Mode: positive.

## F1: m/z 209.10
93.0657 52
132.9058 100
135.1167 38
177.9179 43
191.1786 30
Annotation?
Likely inorganic or metal-containing ion. This scan alone may not settle the call. Confidence 0.78. Retention time: 940 s.

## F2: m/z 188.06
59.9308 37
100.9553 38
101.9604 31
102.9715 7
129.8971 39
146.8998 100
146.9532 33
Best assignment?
Likely inorganic or metal-containing ion. Confidence 0.80. Retention time: 941 s.

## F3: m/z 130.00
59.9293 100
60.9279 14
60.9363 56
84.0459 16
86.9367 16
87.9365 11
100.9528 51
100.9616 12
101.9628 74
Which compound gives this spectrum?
Likely inorganic or metal-containing ion. Confidence 0.80. Retention time: 942 s.

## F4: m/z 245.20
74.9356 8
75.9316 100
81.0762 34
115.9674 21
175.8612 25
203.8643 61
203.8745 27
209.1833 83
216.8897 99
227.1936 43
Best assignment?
Likely inorganic or metal-containing ion. This scan alone may not settle the call. Confidence 0.78. Retention time: 940 s.

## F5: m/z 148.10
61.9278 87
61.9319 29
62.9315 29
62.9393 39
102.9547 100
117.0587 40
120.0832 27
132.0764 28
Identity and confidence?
Likely inorganic or metal-containing ion. This scan alone may not settle the call. Confidence 0.78. Retention time: 941 s.

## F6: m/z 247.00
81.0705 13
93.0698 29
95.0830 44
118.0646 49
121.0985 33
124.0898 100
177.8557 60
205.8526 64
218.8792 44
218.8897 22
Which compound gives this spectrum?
Likely inorganic or metal-containing ion. This scan alone may not settle the call. Confidence 0.78. Retention time: 940 s.

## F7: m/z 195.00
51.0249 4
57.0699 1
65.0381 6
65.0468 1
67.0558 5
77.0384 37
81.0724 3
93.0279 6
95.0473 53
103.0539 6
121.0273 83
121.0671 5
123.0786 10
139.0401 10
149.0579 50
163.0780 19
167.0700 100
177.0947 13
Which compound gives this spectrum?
Unknown. Retention time: 940 s.

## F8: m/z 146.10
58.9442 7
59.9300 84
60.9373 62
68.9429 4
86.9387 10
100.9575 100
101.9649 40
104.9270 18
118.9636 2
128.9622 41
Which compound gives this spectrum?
Likely inorganic or metal-containing ion. Confidence 0.80. Retention time: 941 s.

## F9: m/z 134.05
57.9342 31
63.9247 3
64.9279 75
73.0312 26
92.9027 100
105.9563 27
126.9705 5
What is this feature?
Likely inorganic or metal-containing ion. Confidence 0.80. Retention time: 941 s.

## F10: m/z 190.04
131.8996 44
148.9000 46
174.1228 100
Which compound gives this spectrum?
Likely inorganic or metal-containing ion. This scan alone may not settle the call. Confidence 0.78. Retention time: 941 s.

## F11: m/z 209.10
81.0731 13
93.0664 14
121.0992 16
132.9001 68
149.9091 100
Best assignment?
Likely inorganic or metal-containing ion. This scan alone may not settle the call. Confidence 0.78. Retention time: 942 s.

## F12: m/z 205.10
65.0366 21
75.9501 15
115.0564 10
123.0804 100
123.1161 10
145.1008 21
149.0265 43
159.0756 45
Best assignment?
Unknown. Retention time: 939 s.

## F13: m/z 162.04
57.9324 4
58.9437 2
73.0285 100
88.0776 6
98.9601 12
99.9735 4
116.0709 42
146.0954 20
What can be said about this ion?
By mass alone: 73.0285 C3H5O2+. Retention time: 940 s.

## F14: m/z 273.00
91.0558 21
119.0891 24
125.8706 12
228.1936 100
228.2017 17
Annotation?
Likely inorganic or metal-containing ion. This scan alone may not settle the call. Confidence 0.78. Retention time: 940 s.

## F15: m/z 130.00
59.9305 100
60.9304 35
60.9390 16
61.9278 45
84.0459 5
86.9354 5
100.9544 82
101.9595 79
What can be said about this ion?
Likely inorganic or metal-containing ion. Confidence 0.80. Retention time: 939 s.

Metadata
Sample origin: Mus musculus
Acquired on: ABI Sciex 5600 TripleTOF
Study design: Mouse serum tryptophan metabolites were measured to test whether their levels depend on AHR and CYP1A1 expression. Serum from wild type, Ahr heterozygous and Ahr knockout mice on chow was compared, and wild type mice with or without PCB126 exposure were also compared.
Run details: genotype: Ahr heterozygous (Ahr+/-); material: serum; treatment: none (chow diet); chromatography: Reversed phase; ACQUITY UPLC BEH C18 (100 x 2.1mm,1.7um)
Dataset: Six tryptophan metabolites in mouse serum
